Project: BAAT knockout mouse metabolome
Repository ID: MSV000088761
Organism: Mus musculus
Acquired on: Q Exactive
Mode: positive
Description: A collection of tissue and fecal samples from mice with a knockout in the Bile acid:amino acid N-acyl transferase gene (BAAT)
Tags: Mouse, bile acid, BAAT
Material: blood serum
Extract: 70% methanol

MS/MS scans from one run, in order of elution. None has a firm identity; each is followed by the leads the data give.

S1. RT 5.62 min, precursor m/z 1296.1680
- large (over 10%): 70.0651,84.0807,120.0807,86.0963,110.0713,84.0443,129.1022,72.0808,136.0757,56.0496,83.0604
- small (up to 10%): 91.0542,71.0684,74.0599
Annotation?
Small ions: 136.0757 C8H10NO+, 129.1022 C6H13N2O+, 120.0807 C8H10N+, 110.0713 C5H8N3+, 91.0542 C7H7+, 86.0963 C5H12N+, 84.0807 C5H10N+, 84.0443 C4H6NO+, 83.0604 C4H7N2+, 74.0599 C3H8NO+, 72.0808 C4H10N+, 70.0651 C4H8N+, 56.0496 C3H6N+.

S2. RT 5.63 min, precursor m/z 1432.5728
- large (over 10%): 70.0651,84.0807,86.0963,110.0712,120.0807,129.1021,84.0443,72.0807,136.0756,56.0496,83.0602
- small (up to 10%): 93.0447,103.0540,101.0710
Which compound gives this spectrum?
Small ions: 136.0756 C8H10NO+, 129.1021 C6H13N2O+, 120.0807 C8H10N+, 110.0712 C5H8N3+, 103.0540 C8H7+, 101.0710 C4H9N2O+, 93.0447 C5H5N2+, 86.0963 C5H12N+, 84.0807 C5H10N+, 84.0443 C4H6NO+, 83.0602 C4H7N2+, 72.0807 C4H10N+, 70.0651 C4H8N+, 56.0496 C3H6N+.

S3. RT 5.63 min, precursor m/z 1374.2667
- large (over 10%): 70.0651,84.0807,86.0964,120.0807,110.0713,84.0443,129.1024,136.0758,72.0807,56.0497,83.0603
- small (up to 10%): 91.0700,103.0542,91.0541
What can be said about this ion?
Small ions: 136.0758 C8H10NO+, 129.1024 C6H13N2O+, 120.0807 C8H10N+, 110.0713 C5H8N3+, 103.0542 C8H7+, 91.0541 C7H7+, 86.0964 C5H12N+, 84.0807 C5H10N+, 84.0443 C4H6NO+, 83.0603 C4H7N2+, 72.0807 C4H10N+, 70.0651 C4H8N+, 56.0497 C3H6N+.

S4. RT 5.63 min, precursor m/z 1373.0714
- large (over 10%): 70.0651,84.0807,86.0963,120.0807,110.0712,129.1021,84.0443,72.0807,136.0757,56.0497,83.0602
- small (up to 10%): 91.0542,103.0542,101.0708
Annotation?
Small ions: 136.0757 C8H10NO+, 129.1021 C6H13N2O+, 120.0807 C8H10N+, 110.0712 C5H8N3+, 103.0542 C8H7+, 101.0708 C4H9N2O+, 91.0542 C7H7+, 86.0963 C5H12N+, 84.0807 C5H10N+, 84.0443 C4H6NO+, 83.0602 C4H7N2+, 72.0807 C4H10N+, 70.0651 C4H8N+, 56.0497 C3H6N+.

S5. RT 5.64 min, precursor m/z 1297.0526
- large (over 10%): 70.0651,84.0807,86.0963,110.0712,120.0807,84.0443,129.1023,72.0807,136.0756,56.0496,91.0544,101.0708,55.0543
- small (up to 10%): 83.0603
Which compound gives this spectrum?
Small ions: 136.0756 C8H10NO+, 129.1023 C6H13N2O+, 120.0807 C8H10N+, 110.0712 C5H8N3+, 101.0708 C4H9N2O+, 91.0544 C7H7+, 86.0963 C5H12N+, 84.0807 C5H10N+, 84.0443 C4H6NO+, 83.0603 C4H7N2+, 72.0807 C4H10N+, 70.0651 C4H8N+, 56.0496 C3H6N+, 55.0543 C4H7+.

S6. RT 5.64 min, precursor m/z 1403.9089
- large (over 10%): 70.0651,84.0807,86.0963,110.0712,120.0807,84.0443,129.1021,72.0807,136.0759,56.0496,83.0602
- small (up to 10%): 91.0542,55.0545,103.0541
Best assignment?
Small ions: 136.0759 C8H10NO+, 129.1021 C6H13N2O+, 120.0807 C8H10N+, 110.0712 C5H8N3+, 103.0541 C8H7+, 91.0542 C7H7+, 86.0963 C5H12N+, 84.0807 C5H10N+, 84.0443 C4H6NO+, 83.0602 C4H7N2+, 72.0807 C4H10N+, 70.0651 C4H8N+, 56.0496 C3H6N+, 55.0545 C4H7+.

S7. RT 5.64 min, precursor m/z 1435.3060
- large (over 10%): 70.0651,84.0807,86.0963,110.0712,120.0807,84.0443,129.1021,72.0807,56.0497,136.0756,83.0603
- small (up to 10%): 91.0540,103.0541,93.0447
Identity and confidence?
Small ions: 136.0756 C8H10NO+, 129.1021 C6H13N2O+, 120.0807 C8H10N+, 110.0712 C5H8N3+, 103.0541 C8H7+, 93.0447 C5H5N2+, 91.0540 C7H7+, 86.0963 C5H12N+, 84.0807 C5H10N+, 84.0443 C4H6NO+, 83.0603 C4H7N2+, 72.0807 C4H10N+, 70.0651 C4H8N+, 56.0497 C3H6N+.

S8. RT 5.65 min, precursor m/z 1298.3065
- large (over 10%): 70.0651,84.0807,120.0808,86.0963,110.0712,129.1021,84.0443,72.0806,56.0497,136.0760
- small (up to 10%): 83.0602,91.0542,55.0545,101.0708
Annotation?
Small ions: 136.0760 C8H10NO+, 129.1021 C6H13N2O+, 120.0808 C8H10N+, 110.0712 C5H8N3+, 101.0708 C4H9N2O+, 91.0542 C7H7+, 86.0963 C5H12N+, 84.0807 C5H10N+, 84.0443 C4H6NO+, 83.0602 C4H7N2+, 72.0806 C4H10N+, 70.0651 C4H8N+, 56.0497 C3H6N+, 55.0545 C4H7+.
